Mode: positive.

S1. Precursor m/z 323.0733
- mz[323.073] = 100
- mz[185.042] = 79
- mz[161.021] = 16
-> Likely formula C13H16O8 ([M+Na]+, ion C13H16NaO8+). RT 0.8 min.
Chance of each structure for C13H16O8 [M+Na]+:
Benzoic acid + 1O, O-Hex, O=C(O)c1ccccc1OC1OC(CO)C(O)C(O)C1O 0.10
1-(4-Hydroxybenzoyl)glucose, O=C(OC1OC(CO)C(O)C(O)C1O)c1ccc(O)cc1 0.07
O=C(O)c1cccc(OC2OC(CO)C(O)C(O)C2O)c1 0.05
glucosyl salicylate, O=C(OC1OC(CO)C(O)C(O)C1O)c1ccccc1O 0.03
not listed 0.75
Assigned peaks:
323.073: C13H16NaO8+ precursor
185.042: C6H10NaO5+
161.021: C7H6NaO3+

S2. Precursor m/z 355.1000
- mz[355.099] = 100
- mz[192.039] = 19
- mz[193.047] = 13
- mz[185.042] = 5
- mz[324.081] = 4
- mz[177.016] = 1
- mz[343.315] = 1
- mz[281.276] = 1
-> [M+Na]+ of C14H20O9; a weak lead is Leonuriside A, COc1cc(O)cc(OC)c1OC1OC(CO)C(O)C(O)C1O or something close to it. RT 0.7 min.
Chance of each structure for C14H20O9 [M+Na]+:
Leonuriside A, COc1cc(O)cc(OC)c1OC1OC(CO)C(O)C(O)C1O 0.32
Koaburaside, COc1cc(OC2OC(CO)C(O)C(O)C2O)cc(OC)c1O 0.16
not listed 0.52
Assigned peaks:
355.099: C14H20NaO9+ precursor
324.081: C13H17NaO8+•
193.047: C8H10NaO4+
192.039: C8H9NaO4+•
185.042: C6H10NaO5+
177.016: C7H6NaO4+

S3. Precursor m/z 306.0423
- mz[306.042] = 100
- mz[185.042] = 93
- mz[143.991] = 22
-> Tentative formulas, best first: C14H12NO5S+, score 0.36. RT 0.8 min.

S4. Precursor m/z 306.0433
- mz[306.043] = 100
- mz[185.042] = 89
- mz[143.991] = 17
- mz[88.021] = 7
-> Likely CN(C)C(=S)SC1OC(CO)C(O)C(O)C1O (C9H17NO5S2, [M+Na]+). RT 0.7 min.
Chance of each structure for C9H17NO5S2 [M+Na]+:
CN(C)C(=S)SC1OC(CO)C(O)C(O)C1O 0.75
not listed 0.25
Assigned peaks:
306.043: C9H17NNaO5S2+ precursor
143.991: C3H7NNaS2+
88.021: C3H6NS+

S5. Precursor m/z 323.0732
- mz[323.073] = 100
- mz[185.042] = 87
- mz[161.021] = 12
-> Best ion formula, uncertain: C13H16NaO8+. RT 0.7 min.
Chance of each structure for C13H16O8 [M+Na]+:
Benzoic acid + 1O, O-Hex, O=C(O)c1ccccc1OC1OC(CO)C(O)C(O)C1O 0.11
1-(4-Hydroxybenzoyl)glucose, O=C(OC1OC(CO)C(O)C(O)C1O)c1ccc(O)cc1 0.09
O=C(O)c1cccc(OC2OC(CO)C(O)C(O)C2O)c1 0.06
glucosyl salicylate, O=C(OC1OC(CO)C(O)C(O)C1O)c1ccccc1O 0.04
not listed 0.70
Assigned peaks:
323.073: C13H16NaO8+ precursor
185.042: C6H10NaO5+
161.021: C7H6NaO3+

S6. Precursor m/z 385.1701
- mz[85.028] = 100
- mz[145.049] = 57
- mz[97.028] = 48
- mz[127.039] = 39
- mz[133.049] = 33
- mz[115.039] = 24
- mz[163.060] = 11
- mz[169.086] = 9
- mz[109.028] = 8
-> Likely formula C15H28O11 ([M+H]+, ion C15H29O11+). RT 0.6 min.
Assigned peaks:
169.086: C9H13O3+
163.060: C6H11O5+
145.049: C6H9O4+
133.049: C5H9O4+
127.039: C6H7O3+
115.039: C5H7O3+
109.028: C6H5O2+
97.028: C5H5O2+
85.028: C4H5O2+

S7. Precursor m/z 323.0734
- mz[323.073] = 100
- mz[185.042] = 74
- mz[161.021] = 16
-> Likely formula C13H16O8 ([M+Na]+, ion C13H16NaO8+). RT 0.9 min.
Chance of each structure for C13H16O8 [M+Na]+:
Benzoic acid + 1O, O-Hex, O=C(O)c1ccccc1OC1OC(CO)C(O)C(O)C1O 0.13
1-(4-Hydroxybenzoyl)glucose, O=C(OC1OC(CO)C(O)C(O)C1O)c1ccc(O)cc1 0.08
O=C(O)c1cccc(OC2OC(CO)C(O)C(O)C2O)c1 0.07
glucosyl salicylate, O=C(OC1OC(CO)C(O)C(O)C1O)c1ccccc1O 0.04
not listed 0.68
Assigned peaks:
323.073: C13H16NaO8+ precursor
185.042: C6H10NaO5+
161.021: C7H6NaO3+

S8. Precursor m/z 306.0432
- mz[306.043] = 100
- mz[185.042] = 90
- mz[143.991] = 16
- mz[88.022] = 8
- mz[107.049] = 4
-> Likely CN(C)C(=S)SC1OC(CO)C(O)C(O)C1O (C9H17NO5S2, [M+Na]+). RT 0.8 min.
Chance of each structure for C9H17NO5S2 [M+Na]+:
CN(C)C(=S)SC1OC(CO)C(O)C(O)C1O 0.75
not listed 0.25
Assigned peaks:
306.043: C9H17NNaO5S2+ precursor
143.991: C3H7NNaS2+
107.049: C7H7O+
88.022: C3H6NS+

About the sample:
Organism or sample type: Cucumis melo and Bacillus subtilis
Instrument: Q Exactive
Preparation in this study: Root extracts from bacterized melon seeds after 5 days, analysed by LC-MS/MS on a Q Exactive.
Sample: setting: root position: mitad; genotype: fen knockout; time: 5 days; strain: FZB42; material: seed root
Data set: Bacterized roots 3
